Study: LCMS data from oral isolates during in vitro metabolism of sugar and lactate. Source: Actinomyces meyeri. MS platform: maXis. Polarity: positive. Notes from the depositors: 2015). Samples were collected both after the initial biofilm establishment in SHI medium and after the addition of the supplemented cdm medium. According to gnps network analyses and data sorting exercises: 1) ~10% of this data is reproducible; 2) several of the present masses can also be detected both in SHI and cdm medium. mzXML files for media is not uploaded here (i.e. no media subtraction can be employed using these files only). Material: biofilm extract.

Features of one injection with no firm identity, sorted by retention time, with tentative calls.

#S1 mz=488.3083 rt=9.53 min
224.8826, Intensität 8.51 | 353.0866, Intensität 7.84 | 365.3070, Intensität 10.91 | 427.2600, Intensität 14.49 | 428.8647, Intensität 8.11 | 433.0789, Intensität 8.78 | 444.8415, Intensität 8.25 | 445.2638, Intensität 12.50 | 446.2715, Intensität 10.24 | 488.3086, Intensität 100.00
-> Best ion formula, uncertain: C23H48NNaO6P+. This scan alone may not settle the call.

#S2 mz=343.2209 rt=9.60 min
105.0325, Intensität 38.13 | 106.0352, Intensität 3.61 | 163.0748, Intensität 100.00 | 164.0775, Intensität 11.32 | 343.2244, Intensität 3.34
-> Tentative formulas, best first: C17H31N2O5+, score 0.09. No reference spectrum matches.

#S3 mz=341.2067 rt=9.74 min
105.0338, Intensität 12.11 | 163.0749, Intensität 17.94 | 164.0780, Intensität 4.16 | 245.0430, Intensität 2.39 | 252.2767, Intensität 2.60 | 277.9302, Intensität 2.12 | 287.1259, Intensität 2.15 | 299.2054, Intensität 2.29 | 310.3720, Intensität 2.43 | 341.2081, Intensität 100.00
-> Best ion formula, uncertain: C20H30NaO3+. Another ion of the same compound would help confirm this.
Fragment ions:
- 341.2081: precursor
- 163.0749: C10H11O2+
- 105.0338: C7H5O+

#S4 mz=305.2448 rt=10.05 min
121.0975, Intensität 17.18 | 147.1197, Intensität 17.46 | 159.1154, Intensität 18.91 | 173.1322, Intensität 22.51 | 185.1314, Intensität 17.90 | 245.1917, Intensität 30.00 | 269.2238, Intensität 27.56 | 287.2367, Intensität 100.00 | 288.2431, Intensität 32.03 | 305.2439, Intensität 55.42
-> Ion formula C20H33O2+; adduct and structure open. This scan alone may not settle the call.
Fragment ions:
- 305.2439: precursor
- 287.2367: C20H31O+
- 269.2238: C20H29+
- 245.1917: C17H25O+
- 173.1322: C13H17+
- 159.1154: C12H15+

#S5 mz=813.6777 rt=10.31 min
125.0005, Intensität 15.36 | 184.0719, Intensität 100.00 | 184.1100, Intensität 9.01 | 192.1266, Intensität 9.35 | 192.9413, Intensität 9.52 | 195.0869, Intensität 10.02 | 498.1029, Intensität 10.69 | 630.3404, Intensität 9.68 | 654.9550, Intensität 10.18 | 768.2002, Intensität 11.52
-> Tentatively the lipid SM 42:2;O2 (C47H93N2O6P, [M+H]+). This scan alone may not settle the call.
Fragment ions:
- 184.0719: C5H15NO4P+
- 125.0005: C2H6O4P+

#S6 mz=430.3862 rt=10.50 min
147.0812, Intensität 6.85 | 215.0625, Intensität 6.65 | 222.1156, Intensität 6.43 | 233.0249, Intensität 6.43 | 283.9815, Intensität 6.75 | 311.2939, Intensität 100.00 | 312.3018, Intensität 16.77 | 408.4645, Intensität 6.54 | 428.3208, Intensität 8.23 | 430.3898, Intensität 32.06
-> Best ion formula, uncertain: C25H52NO4+. This scan alone may not settle the call.
Fragment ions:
- 430.3898: precursor
- 311.2939: C20H39O2+
- 147.0812: C10H11O+

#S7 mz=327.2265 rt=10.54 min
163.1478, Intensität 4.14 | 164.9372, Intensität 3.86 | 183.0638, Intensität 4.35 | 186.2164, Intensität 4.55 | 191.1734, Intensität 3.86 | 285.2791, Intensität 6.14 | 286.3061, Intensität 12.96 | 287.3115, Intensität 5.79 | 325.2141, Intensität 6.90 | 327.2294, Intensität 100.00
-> Best ion formula, uncertain: C20H32NaO2+. Another ion of the same compound would help confirm this.

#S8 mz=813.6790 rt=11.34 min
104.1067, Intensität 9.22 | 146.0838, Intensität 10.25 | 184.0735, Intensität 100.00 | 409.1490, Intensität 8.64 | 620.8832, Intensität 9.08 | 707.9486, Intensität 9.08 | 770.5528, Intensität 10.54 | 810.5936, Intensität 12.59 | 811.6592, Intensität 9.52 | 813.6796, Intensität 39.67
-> Tentatively the lipid SM 42:2;O2 (C47H93N2O6P, [M+H]+). This scan alone may not settle the call.
Fragment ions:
- 813.6796: precursor
- 104.1067: C5H14NO+

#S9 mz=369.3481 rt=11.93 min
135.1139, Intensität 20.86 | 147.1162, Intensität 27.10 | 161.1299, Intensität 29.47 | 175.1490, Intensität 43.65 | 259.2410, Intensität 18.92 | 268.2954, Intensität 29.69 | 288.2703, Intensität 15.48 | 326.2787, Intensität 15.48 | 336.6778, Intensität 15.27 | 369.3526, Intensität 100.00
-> No confident formula. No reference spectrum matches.

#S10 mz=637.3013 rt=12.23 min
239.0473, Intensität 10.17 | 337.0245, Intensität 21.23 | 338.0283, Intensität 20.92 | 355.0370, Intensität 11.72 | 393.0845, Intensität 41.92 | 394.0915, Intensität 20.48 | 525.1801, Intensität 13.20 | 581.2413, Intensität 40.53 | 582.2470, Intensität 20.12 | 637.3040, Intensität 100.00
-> Best ion formula, uncertain: C33H51O8P2+.
Fragment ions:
- 637.3040: precursor
- 581.2413: C29H43O8P2+
- 525.1801: C25H35O8P2+
- 393.0845: C15H23O8P2+
Candidates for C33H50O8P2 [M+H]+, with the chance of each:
- 0.47 CC(C)(C)c1ccc(OP2(=O)OCC3(CO2)COP(=O)(Oc2ccc(C(C)(C)C)cc2C(C)(C)C)OC3)c(C(C)(C)C)c1
- 0.53 not listed

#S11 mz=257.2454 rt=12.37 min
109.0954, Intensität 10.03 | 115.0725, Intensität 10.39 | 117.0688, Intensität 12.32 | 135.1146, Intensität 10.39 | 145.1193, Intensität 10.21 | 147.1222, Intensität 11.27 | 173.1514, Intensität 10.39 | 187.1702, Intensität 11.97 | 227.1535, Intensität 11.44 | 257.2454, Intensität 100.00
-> Ion formula C16H33O2+; adduct and structure open. This scan alone may not settle the call.

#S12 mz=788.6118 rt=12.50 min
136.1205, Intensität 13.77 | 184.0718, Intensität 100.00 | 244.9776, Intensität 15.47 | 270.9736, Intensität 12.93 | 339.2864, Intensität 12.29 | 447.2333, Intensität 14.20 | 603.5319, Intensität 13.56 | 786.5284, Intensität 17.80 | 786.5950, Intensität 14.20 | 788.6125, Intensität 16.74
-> Best ion formula, uncertain: C44H87NO8P+. This scan alone may not settle the call.

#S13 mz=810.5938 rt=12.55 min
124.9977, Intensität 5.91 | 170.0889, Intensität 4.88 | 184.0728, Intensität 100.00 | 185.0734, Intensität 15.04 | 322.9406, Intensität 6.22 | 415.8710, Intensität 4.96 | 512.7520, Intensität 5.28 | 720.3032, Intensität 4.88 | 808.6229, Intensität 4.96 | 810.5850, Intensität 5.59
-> Tentatively the lipid PC 38:4 (C46H84NO8P, [M+H]+). This scan alone may not settle the call.
Fragment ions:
- 184.0728: C5H15NO4P+
- 124.9977: C2H6O4P+

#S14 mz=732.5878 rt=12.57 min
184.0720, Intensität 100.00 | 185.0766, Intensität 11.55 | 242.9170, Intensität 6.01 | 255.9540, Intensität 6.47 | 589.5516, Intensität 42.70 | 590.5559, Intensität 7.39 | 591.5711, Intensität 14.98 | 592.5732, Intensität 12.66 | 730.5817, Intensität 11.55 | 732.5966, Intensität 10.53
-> Best ion formula, uncertain: C41H83NO7P+.
Fragment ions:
- 732.5966: precursor
- 591.5711: C39H75O3+
- 184.0720: C5H15NO4P+

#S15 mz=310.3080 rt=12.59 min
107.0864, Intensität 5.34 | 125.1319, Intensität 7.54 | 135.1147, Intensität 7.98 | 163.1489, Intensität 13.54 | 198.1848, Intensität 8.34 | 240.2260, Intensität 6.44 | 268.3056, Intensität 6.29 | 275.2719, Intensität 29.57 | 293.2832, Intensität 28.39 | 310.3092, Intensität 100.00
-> Tentatively the lipid FA 20:1 amide (C20H39NO, [M+H]+). This scan alone may not settle the call.
Fragment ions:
- 310.3092: precursor
- 293.2832: C20H37O+
- 275.2719: C20H35+
- 198.1848: C12H24NO+
- 163.1489: C12H19+
- 135.1147: C10H15+
- 125.1319: C9H17+
- 107.0864: C8H11+

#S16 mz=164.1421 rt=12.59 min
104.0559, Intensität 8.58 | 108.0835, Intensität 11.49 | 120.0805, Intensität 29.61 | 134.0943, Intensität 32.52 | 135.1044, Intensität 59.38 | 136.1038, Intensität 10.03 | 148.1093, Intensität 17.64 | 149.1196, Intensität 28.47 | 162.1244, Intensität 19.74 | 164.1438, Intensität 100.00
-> C11H18N+; most likely C11H17N as [M+H]+. No structure assigned. This scan alone may not settle the call.
Fragment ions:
- 164.1438: precursor
- 134.0943: C9H12N+
- 120.0805: C8H10N+

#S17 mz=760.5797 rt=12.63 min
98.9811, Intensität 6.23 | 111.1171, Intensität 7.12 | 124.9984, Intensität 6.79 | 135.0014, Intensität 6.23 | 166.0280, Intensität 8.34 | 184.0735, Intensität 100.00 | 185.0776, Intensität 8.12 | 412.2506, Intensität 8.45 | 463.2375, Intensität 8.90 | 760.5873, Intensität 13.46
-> Probably PC 34:1, C42H82NO8P, as [M+H]+. This scan alone may not settle the call.
Fragment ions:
- 760.5873: precursor
- 124.9984: C2H6O4P+
- 111.1171: C8H15+

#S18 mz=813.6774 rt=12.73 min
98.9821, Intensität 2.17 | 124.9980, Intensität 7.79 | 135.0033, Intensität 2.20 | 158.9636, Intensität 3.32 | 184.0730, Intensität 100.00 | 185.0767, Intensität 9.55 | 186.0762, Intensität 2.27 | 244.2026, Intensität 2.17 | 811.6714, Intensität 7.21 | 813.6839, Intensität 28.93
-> Tentatively the lipid SM 42:2;O2 (C47H93N2O6P, [M+H]+). This scan alone may not settle the call.
Fragment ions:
- 813.6839: precursor
- 184.0730: C5H15NO4P+

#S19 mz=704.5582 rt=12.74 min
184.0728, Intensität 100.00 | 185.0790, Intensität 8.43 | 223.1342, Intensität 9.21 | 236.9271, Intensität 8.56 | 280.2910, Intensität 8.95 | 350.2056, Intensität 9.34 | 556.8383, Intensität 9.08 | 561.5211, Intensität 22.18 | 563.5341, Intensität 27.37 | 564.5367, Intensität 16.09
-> Best ion formula, uncertain: C39H79NO7P+. This scan alone may not settle the call.
Fragment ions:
- 564.5367: C36H70NO3+
- 223.1342: C13H19O3+
- 184.0728: C5H15NO4P+

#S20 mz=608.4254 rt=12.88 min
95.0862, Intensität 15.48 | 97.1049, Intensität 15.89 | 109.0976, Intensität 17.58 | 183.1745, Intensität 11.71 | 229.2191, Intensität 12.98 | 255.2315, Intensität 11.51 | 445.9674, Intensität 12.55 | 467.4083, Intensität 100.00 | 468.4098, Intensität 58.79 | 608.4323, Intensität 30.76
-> Probably PE 26:0, C31H62NO8P, as [M+H]+.
Fragment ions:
- 608.4323: precursor
- 467.4083: C29H55O4+
- 255.2315: C16H31O2+
- 183.1745: C12H23O+
- 95.0862: C7H11+

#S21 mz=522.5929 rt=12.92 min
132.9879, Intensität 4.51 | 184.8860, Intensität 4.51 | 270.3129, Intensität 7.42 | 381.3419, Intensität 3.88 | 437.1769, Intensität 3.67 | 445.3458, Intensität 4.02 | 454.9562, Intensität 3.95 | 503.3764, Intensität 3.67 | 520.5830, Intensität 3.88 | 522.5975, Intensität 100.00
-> Best ion formula, uncertain: C36H76N+. This scan alone may not settle the call.

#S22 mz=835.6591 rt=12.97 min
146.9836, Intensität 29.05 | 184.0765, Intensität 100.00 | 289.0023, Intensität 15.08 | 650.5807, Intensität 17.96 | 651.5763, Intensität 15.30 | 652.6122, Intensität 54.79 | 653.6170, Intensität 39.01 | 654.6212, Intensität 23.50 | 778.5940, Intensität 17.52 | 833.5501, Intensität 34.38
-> Tentatively the lipid PS O-39:1 (C45H88NO9P, [M+NH4]+).
Fragment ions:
- 778.5940: C42H85NO9P+
- 654.6212: C44H80NO2+
- 184.0765: C12H10NO+
- 146.9836: C4H4O4P+

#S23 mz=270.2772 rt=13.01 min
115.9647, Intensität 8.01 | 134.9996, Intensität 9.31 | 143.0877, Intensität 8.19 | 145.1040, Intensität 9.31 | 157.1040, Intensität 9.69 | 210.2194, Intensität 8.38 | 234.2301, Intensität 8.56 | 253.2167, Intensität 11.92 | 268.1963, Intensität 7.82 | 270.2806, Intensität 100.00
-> Best ion formula, uncertain: C17H36NO+. This scan alone may not settle the call.

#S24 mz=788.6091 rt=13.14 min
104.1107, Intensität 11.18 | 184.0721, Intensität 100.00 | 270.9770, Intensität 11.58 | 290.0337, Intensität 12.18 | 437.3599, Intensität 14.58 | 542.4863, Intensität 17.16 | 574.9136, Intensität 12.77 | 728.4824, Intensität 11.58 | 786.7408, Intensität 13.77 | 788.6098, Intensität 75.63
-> Best ion formula, uncertain: C44H85NO8P+. What was isolated is the M+2 isotope of that ion.

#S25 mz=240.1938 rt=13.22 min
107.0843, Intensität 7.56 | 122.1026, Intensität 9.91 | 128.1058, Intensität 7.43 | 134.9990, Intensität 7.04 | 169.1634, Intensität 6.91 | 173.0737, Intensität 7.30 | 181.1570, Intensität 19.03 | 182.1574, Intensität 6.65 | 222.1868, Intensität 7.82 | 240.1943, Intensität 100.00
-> Best ion formula, uncertain: C14H26NO2+. This scan alone may not settle the call.

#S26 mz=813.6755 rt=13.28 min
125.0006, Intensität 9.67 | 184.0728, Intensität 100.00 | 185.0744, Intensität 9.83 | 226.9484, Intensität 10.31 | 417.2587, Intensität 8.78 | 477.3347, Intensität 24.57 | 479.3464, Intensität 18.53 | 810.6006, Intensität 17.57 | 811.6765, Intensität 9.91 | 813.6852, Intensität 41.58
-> Best ion formula, uncertain: C47H92N2O6P+. What was isolated is the M+2 isotope of that ion.

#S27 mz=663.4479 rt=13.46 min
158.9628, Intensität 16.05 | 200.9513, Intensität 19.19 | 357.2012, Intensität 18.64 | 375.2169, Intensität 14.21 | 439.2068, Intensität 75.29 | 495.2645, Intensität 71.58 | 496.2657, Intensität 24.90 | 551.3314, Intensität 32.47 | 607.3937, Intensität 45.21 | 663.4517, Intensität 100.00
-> Best ion formula, uncertain: C42H64O4P+. This scan alone may not settle the call.

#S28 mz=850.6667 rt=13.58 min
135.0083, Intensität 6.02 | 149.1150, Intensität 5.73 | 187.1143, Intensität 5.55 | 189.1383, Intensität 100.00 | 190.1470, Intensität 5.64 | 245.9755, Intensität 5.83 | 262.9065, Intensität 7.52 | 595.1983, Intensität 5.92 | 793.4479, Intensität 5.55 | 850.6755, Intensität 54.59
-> Best ion formula, uncertain: C48H93NNaO9+. Another ion of the same compound would help confirm this. Some main peaks are unassigned, so the spectrum may be mixed.

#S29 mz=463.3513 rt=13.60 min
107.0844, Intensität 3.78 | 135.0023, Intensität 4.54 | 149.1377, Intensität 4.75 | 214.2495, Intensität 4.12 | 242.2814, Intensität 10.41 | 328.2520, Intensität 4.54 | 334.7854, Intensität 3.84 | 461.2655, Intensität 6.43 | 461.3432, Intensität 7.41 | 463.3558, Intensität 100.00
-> Small ions: 149.1377 C5H17N4O+. No confident formula. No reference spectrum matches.

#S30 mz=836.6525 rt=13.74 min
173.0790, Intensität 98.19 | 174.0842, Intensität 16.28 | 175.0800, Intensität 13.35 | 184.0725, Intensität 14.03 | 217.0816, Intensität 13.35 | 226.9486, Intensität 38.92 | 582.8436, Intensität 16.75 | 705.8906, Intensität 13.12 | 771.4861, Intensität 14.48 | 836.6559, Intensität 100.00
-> Best ion formula, uncertain: C47H91NNaO9+. Another ion of the same compound would help confirm this.

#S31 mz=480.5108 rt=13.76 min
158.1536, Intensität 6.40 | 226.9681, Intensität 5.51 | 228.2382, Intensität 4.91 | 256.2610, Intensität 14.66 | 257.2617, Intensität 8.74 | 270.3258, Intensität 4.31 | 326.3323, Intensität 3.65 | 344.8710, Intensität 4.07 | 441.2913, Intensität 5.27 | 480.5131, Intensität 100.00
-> Best ion formula, uncertain: C32H66NO+. This scan alone may not settle the call.

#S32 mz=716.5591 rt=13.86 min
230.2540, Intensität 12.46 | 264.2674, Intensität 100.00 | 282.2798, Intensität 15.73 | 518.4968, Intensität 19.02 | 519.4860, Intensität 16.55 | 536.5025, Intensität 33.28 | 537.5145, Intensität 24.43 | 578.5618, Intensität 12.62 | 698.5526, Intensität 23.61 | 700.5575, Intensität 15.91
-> Best ion formula, uncertain: C40H79NO7P+.
Fragment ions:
- 698.5526: C40H77NO6P+
- 536.5025: C34H66NO3+
- 282.2798: C18H36NO+
- 264.2674: C18H34N+

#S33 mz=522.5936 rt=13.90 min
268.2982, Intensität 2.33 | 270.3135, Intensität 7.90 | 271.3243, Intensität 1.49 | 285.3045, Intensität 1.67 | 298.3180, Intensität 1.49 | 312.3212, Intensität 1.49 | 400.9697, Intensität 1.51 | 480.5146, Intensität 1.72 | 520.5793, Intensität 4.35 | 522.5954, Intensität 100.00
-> Best ion formula, uncertain: C36H76N+. This scan alone may not settle the call.

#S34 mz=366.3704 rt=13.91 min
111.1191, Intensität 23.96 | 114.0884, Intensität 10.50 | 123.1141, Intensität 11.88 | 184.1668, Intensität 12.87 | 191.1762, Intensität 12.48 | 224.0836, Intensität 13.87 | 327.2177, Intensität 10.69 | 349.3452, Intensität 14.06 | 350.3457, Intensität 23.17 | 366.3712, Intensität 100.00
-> Best ion formula, uncertain: C24H48NO+. This scan alone may not settle the call.
